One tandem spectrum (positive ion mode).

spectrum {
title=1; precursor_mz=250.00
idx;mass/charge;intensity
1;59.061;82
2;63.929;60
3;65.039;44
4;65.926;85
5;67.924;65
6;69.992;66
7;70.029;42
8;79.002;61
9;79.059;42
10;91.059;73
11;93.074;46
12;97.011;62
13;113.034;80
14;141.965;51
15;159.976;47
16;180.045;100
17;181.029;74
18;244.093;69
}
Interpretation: Likely inorganic or metal-containing ion. A better scan would help confirm this. It comes off at 4.5 min.

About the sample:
MS platform: Q Exactive HF-X
Preparation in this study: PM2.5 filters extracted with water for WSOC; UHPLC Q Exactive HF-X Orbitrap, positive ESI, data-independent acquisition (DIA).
Sample: material: retention time index standard mix; run type: standard; extract: water (water-soluble organic compounds)
Data set: MCOH LC-Orbitrap HRMS ESI+ WSOC Dataset
